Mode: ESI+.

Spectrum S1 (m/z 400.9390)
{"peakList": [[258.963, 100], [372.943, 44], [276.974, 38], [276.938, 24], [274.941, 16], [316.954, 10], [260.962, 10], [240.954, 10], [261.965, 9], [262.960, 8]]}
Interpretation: Reads as inorganic or metal-containing ion. Estimated probability 0.80. Retention 1.5 min.

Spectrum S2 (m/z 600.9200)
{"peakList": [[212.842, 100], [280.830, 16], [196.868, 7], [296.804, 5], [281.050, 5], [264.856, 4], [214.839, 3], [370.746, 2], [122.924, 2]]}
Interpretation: Reads as inorganic or metal-containing ion. Estimated probability 0.80. Retention 1.6 min.

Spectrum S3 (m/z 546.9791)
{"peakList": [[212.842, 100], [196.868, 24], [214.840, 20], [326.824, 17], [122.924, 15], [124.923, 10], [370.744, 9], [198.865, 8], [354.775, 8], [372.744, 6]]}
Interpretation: Reads as inorganic or metal-containing ion. Estimated probability 0.65. Retention 1.6 min.

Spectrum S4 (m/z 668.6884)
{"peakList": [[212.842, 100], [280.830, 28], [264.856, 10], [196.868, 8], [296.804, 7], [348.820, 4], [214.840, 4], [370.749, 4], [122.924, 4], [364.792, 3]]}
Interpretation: Reads as inorganic or metal-containing ion. Estimated probability 0.65. Retention 1.6 min.

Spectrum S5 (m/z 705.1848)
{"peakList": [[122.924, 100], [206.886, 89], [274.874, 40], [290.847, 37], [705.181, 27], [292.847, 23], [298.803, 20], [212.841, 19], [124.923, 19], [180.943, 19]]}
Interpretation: Ion formula C27H38NaO20+; adduct and structure open. This scan alone may not settle the call. Much of the strong signal is not assigned to this ion. Retention 1.6 min.

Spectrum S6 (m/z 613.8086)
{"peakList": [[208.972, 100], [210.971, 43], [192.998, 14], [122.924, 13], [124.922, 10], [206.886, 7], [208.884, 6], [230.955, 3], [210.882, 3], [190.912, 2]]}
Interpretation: Reads as inorganic or metal-containing ion. Estimated probability 0.65. Retention 1.7 min.

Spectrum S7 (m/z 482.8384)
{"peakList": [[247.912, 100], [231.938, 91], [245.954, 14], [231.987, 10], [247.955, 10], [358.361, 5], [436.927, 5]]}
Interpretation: Reads as inorganic or metal-containing ion. Estimated probability 0.65. Retention 1.7 min.

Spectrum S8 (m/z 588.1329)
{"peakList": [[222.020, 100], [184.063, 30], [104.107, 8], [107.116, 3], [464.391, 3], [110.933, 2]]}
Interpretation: Low-mass fragments fit 104.107 C5H14NO+. Candidate ion formulas, none certain: C19H30N3O16S+, score 0.09. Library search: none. Retention 1.8 min.

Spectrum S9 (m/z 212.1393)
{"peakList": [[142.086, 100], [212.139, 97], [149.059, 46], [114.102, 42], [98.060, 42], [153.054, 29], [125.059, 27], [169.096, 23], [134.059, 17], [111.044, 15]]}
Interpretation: Ion formula C10H18N3O2+; adduct and structure open. This scan alone may not settle the call. Estimated probability 0.97. Retention 1.8 min.
Peaks:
  212.139 precursor
  169.096 C8H13N2O2+ loss of C2H5N
  142.086 C7H12NO2+ loss of C3H6N2
  134.059 C8H8NO+ loss of C2H10N2O
  125.059 C7H9O2+ loss of C3H9N3
  114.102 C5H12N3+ loss of C5H6O2
  111.044 C6H7O2+
  98.060 C5H8NO+

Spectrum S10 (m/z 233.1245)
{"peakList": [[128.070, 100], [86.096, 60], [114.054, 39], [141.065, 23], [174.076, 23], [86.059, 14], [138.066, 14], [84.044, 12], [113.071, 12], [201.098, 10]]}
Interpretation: Likely formula C8H16N4O4 ([M+H]+, ion C8H17N4O4+). Likely class: Carboxylic acids and derivatives. Estimated probability 0.87. Retention 1.9 min.
Peaks:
  201.098 C7H13N4O3+ loss of CH4O
  174.076 C7H12NO4+ loss of CH5N3
  141.065 C6H9N2O2+ loss of C2H8N2O2
  138.066 C6H8N3O+ loss of C2H9NO3
  128.070 C6H10NO2+
  114.054 C5H8NO2+
  113.071 C5H9N2O+
  86.096 C5H12N+
  86.059 C4H8NO+
  84.044 C4H6NO+

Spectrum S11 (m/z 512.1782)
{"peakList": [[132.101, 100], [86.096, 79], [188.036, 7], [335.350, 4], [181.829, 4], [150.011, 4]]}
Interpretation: Low-mass fragments fit 132.101 C6H14NO2+, 86.096 C5H12N+. Possible markers: 86.096 (leucine or isoleucine immonium). Formula: undetermined. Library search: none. Retention 1.9 min.

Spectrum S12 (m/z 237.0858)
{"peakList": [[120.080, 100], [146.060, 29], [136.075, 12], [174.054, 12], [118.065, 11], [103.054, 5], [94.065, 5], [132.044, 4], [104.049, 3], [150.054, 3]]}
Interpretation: Low-mass fragments fit 136.075 C8H10NO+, 120.080 C8H10N+, 118.065 C8H8N+, 103.054 C8H7+. Possible markers: 120.080 (phenylalanine immonium). Formula: undetermined. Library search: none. Retention 2.0 min.

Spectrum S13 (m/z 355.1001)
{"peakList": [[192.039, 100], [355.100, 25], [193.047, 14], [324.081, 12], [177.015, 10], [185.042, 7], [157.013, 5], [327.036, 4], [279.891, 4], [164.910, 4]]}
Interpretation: [M+Na]+ of C14H20O9; a weak lead is Leonuriside A, COc1cc(O)cc(OC)c1OC1OC(CO)C(O)C(O)C1O or something close to it. Likely class: Organooxygen compounds. Estimated probability 0.52. Retention 2.0 min.
Ranked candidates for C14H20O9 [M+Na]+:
  Leonuriside A, COc1cc(O)cc(OC)c1OC1OC(CO)C(O)C(O)C1O (0.32)
  Koaburaside, COc1cc(OC2OC(CO)C(O)C(O)C2O)cc(OC)c1O (0.16)
  none of these (0.52)
Peaks:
  355.100 precursor
  324.081 C13H17NaO8+•
  193.047 C8H10NaO4+
  192.039 C8H9NaO4+•
  185.042 C6H10NaO5+
  177.015 C7H6NaO4+
  157.013 C6H5O5+

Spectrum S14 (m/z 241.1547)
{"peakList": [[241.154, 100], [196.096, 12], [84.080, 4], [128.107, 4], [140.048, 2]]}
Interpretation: Likely formula C12H20N2O3 ([M+H]+, ion C12H21N2O3+). Estimated probability 0.87. Retention 2.8 min.
Peaks:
  241.154 precursor
  196.096 C10H14NO3+ loss of C2H7N
  128.107 C7H14NO+
  84.080 C5H10N+

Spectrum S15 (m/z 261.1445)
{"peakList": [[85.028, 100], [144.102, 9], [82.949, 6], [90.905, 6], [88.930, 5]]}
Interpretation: Likely formula C11H20N2O5 ([M+H]+, ion C11H21N2O5+). Estimated probability 0.72. Retention 2.8 min.
Peaks:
  144.102 C7H14NO2+
  85.028 C4H5O2+

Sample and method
Sample origin: Sorghum bicolor
Mass spectrometer: Orbitrap Fusion
This injection: method: HSS T3 reversed-phase LC, positive ESI, Orbitrap Fusion; material: root; strain: accession PI56
Title: Sorghum Root Metabolomics
Keywords: Sorghum, root, plant
